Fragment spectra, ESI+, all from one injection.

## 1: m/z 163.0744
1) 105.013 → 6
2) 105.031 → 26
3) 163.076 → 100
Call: The ion is C10H11O2+. This scan alone may not settle the call. Retention 2.3 min.

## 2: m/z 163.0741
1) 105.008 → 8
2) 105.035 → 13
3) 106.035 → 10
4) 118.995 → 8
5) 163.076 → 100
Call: The ion is C10H11O2+. This scan alone may not settle the call. Retention 2.4 min.

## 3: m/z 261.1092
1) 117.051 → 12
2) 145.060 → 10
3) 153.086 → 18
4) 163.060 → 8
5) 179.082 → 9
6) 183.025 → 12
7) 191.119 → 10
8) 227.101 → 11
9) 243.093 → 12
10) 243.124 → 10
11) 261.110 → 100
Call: Ion formula probably C13H18NaO4+. Another ion of the same compound would help confirm this. Retention 2.3 min.

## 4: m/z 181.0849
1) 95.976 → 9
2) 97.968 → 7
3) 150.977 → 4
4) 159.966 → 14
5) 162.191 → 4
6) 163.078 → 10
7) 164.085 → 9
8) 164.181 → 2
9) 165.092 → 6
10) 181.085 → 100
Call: The ion is C10H13O3+. This scan alone may not settle the call. Retention 2.2 min.

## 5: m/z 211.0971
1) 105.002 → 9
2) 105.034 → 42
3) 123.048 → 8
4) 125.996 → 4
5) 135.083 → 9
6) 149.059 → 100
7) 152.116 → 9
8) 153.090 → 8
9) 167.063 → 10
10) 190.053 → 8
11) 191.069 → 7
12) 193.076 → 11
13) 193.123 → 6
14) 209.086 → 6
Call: Likely 2-(2-Hydroxyethoxy)ethyl benzoate, O=C(OCCOCCO)c1ccccc1 (C11H14O4, [M+H]+). Class: Benzene and substituted derivatives. This scan alone may not settle the call. (p = 0.71). Retention 2.5 min.
Ranked candidates for C11H14O4 [M+H]+: 2-(2-Hydroxyethoxy)ethyl benzoate, O=C(OCCOCCO)c1ccccc1 (71%) | other (29%)
Peak formulas, by exact mass: m/z 105.034 C7H5O+ benzoyl | m/z 149.059 C9H9O2+ (*CCOC(=O)c1ccccc1) | m/z 153.090 C9H13O2+ (C2H2O2 lost)

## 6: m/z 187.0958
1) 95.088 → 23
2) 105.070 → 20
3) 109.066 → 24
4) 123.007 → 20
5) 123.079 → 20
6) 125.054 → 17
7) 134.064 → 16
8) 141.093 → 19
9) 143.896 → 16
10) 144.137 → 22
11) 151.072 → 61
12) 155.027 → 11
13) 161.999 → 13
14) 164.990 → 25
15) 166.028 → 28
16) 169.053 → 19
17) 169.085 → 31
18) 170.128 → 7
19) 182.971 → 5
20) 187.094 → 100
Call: The ion is C9H15O4+. This scan alone may not settle the call. Retention 2.2 min.

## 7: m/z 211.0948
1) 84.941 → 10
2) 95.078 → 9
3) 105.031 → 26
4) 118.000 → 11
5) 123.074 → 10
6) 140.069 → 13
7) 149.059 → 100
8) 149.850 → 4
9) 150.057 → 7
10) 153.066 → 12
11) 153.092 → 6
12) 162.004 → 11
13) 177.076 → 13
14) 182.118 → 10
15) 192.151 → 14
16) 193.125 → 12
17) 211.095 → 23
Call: The ion is C11H15O4+. This scan alone may not settle the call. Retention 2.5 min.

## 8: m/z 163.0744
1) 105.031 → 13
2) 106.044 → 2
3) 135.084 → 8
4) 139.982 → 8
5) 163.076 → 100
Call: Ion formula probably C10H11O2+. This scan alone may not settle the call. Retention 2.2 min.

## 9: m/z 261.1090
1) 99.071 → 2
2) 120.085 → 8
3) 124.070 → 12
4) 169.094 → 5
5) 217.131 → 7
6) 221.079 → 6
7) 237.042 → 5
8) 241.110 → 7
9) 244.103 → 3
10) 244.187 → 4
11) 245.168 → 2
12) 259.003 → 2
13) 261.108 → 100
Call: Ion formula probably C13H18NaO4+. Another ion of the same compound would help confirm this. Retention 2.3 min.

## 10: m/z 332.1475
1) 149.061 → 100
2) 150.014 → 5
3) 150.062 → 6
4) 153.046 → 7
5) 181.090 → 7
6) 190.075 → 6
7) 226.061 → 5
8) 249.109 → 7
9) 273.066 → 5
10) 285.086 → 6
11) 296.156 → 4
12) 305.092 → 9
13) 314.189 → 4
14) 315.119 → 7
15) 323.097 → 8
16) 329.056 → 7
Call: C18H22NO5+; most likely C18H18O5 as [M+NH4]+. No structure assigned. This scan alone may not settle the call. (p = 0.71). Retention 2.5 min.
Ranked candidates for C18H18O5 [M+NH4]+: Diethylene glycol dibenzoate, O=C(OCCOCCOC(=O)c1ccccc1)c1ccccc1 (32%) | other (68%)
Peak formulas, by exact mass: m/z 149.061 C9H9O2+ | m/z 315.119 C18H19O5+ (NH3 lost)

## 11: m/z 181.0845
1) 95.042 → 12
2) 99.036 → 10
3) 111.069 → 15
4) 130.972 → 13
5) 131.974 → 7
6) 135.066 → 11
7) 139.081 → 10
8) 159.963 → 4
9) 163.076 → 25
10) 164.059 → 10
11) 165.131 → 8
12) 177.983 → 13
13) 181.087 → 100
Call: The ion is C10H13O3+. This scan alone may not settle the call. Retention 2.2 min.

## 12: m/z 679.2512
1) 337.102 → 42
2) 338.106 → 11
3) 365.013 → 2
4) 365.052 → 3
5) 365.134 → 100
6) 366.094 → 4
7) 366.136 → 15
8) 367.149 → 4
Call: Ranked ion formulas (unconfirmed): C40H39O10+ 0.51. Top candidate: [M+H]+ of C40H38O10. Retention 2.4 min.

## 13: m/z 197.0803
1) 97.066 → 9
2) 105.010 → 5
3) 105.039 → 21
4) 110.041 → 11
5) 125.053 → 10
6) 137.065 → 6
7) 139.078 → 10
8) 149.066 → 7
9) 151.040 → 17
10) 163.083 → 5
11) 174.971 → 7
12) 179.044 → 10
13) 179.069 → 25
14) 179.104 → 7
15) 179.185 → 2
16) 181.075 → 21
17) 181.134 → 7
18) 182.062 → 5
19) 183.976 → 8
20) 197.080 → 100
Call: Ion formula probably C10H13O4+. Retention 2.2 min.

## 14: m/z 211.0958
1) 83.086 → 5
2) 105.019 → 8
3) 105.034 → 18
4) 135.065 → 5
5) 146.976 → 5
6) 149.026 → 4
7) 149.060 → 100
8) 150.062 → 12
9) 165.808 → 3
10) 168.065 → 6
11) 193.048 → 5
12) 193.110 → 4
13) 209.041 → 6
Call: Likely 2-(2-Hydroxyethoxy)ethyl benzoate, O=C(OCCOCCO)c1ccccc1 (C11H14O4, [M+H]+). Class: Benzene and substituted derivatives. (p = 0.73). Retention 2.5 min.
Ranked candidates for C11H14O4 [M+H]+: 2-(2-Hydroxyethoxy)ethyl benzoate, O=C(OCCOCCO)c1ccccc1 (73%) | other (27%)
Peak formulas, by exact mass: m/z 83.086 C6H11+ | m/z 105.019 C3H5O4+ | m/z 105.034 C7H5O+ benzoyl | m/z 135.065 C5H11O4+ (*C(=O)OCCOCCO) | m/z 149.060 C9H9O2+ (*CCOC(=O)c1ccccc1)

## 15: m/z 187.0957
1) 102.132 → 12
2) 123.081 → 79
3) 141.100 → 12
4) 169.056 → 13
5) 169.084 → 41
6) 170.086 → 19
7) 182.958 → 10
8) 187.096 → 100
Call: C9H15O4+; most likely C9H14O4 as [M+H]+. No structure assigned. (p = 0.72). Retention 2.4 min.
Peak formulas, by exact mass: m/z 123.081 C8H11O+ (CH2O2 + H2O lost) | m/z 169.084 C9H13O3+ (H2O lost) | m/z 187.096 C9H15O4+ precursor

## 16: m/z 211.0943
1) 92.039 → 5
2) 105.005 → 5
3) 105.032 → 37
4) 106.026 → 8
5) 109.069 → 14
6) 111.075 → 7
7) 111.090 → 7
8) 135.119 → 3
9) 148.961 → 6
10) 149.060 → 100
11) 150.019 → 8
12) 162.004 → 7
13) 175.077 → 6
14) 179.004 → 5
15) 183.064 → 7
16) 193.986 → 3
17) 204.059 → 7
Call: Likely 2-(2-Hydroxyethoxy)ethyl benzoate, O=C(OCCOCCO)c1ccccc1 (C11H14O4, [M+H]+). Class: Benzene and substituted derivatives. This scan alone may not settle the call. (p = 0.71). Retention 2.5 min.
Ranked candidates for C11H14O4 [M+H]+: 2-(2-Hydroxyethoxy)ethyl benzoate, O=C(OCCOCCO)c1ccccc1 (71%) | other (29%)
Peak formulas, by exact mass: m/z 105.032 C7H5O+ benzoyl | m/z 149.060 C9H9O2+ (*CCOC(=O)c1ccccc1) | m/z 175.077 C11H11O2+ (2 H2O lost) | m/z 183.064 C9H11O4+ (C2H4 lost)

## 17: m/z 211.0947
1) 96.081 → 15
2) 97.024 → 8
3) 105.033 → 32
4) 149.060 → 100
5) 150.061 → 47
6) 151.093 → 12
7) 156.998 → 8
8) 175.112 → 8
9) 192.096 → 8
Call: Likely 2-(2-Hydroxyethoxy)ethyl benzoate, O=C(OCCOCCO)c1ccccc1 (C11H14O4, [M+H]+). Class: Benzene and substituted derivatives. This scan alone may not settle the call. (p = 0.76). Retention 2.3 min.
Ranked candidates for C11H14O4 [M+H]+: 2-(2-Hydroxyethoxy)ethyl benzoate, O=C(OCCOCCO)c1ccccc1 (76%) | other (24%)
Peak formulas, by exact mass: m/z 105.033 C7H5O+ benzoyl | m/z 149.060 C9H9O2+ (*CCOC(=O)c1ccccc1)

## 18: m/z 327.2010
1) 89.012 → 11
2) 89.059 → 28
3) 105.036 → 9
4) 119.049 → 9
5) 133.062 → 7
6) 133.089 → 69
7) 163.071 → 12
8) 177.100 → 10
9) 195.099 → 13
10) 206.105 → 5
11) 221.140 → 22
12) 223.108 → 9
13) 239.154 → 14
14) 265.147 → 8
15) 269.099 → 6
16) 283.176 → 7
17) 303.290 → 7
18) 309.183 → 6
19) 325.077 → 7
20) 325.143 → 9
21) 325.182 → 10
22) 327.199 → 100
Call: Ion formula probably C14H31O8+. Retention 2.3 min.

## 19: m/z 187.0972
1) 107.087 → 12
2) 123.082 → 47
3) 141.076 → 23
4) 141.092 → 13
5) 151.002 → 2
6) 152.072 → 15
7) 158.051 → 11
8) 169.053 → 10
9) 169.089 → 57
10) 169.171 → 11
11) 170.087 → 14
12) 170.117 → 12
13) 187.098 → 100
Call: The ion is C9H15O4+. This scan alone may not settle the call. Retention 2.2 min.

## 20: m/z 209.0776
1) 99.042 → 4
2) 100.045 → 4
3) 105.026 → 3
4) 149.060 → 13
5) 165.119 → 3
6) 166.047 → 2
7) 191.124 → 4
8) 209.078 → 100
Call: Ion formula probably C11H13O4+. This scan alone may not settle the call. Retention 2.2 min.

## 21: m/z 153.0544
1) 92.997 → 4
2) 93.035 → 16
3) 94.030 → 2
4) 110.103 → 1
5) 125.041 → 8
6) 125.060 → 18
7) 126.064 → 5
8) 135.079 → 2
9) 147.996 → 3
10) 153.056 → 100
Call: Tentatively Vanillin, COc1cc(C=O)ccc1O (C8H8O3, [M+H]+). (p = 0.65). Retention 2.4 min.
Ranked candidates for C8H8O3 [M+H]+: Vanillin, COc1cc(C=O)ccc1O (65%) | other (35%)
Peak formulas, by exact mass: m/z 93.035 C6H5O+ (C2H4O2 lost) | m/z 125.060 C7H9O2+ (CO lost) | m/z 153.056 C8H9O3+ precursor

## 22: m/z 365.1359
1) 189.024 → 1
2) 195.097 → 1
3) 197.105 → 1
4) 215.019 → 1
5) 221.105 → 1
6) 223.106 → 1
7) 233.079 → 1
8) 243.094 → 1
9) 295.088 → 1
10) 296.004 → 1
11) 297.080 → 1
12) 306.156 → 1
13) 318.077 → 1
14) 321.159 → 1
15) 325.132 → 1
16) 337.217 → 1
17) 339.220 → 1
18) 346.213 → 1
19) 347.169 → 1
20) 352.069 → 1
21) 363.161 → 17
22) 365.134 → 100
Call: Ion formula probably C20H22NaO5+. Another ion of the same compound would help confirm this. Retention 2.3 min.

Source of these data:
Source given for the study: environmental samples
MS platform: maXis
Treatment: cadaver decomposition
Setting: temperate forest facility
Material: soil swab near human cadaver
Method: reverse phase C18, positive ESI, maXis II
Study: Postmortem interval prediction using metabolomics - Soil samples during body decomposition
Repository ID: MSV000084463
